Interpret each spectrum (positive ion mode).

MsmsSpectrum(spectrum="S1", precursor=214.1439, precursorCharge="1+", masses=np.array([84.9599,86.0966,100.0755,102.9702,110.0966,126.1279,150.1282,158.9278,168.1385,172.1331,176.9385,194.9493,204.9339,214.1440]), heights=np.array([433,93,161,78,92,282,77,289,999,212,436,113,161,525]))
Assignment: Ion C11H20NO3+, likely [M+H]+ of C11H19NO3; structure open. Class: Carboxylic acids and derivatives. Estimated probability 0.84. Retention time: 3.8 min.
Assigned peaks: m/z 86.0966 C5H12N+ loss of C6H8O3 | m/z 100.0755 C5H10NO+ loss of C6H10O2 | m/z 110.0966 C7H12N+ loss of C4H8O3 | m/z 126.1279 C8H16N+ loss of C3H4O3 | m/z 150.1282 C10H16N+ loss of CH2O2 + H2O | m/z 168.1385 C10H18NO+ loss of CH2O2 | m/z 172.1331 C9H18NO2+ loss of C2H2O | m/z 214.1440 C11H20NO3+ precursor
Candidates for C11H19NO3 [M+H]+, with the chance of each: 4-methyl-2-[[(Z)-4-oxopent-2-en-2-yl]amino]pentanoic acid, CC(=O)C=C(C)NC(CC(C)C)C(=O)O (18%) | CCC(C)C(NC(C)=CC(C)=O)C(=O)O (in silico) (3%) | not listed (79%)

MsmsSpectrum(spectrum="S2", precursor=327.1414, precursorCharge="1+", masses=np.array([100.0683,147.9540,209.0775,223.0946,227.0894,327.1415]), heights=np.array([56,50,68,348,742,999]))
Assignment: Ion formula probably C14H24NaO7+. Estimated probability 0.89. Retention time: 3.9 min.
Assigned peaks: m/z 223.0946 C10H16NaO4+ loss of C4H8O3 | m/z 227.0894 C9H16NaO5+ loss of C5H8O2 | m/z 327.1415 C14H24NaO7+ precursor

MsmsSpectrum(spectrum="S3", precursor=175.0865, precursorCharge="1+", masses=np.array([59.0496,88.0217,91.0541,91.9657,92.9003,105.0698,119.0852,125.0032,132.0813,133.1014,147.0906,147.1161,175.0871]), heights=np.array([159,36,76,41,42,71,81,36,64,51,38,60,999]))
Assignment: Ion C10H11N2O+, likely [M+H]+ of C10H10N2O; structure open. Estimated probability 0.86. Retention time: 3.9 min.
Assigned peaks: m/z 59.0496 C3H7O+ loss of C7H4N2 | m/z 91.0541 C7H7+ loss of C3H4N2O | m/z 105.0698 C8H9+ loss of C2H2N2O | m/z 119.0852 C9H11+ loss of CN2O | m/z 132.0813 C9H10N+ loss of HNCO | m/z 175.0871 C10H11N2O+ precursor

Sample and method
Sample origin: Homo sapiens
Instrument: Q Exactive
This injection: extract: 80% methanol; material: saliva; time: waking
Title: SEED - Saliva Dataset
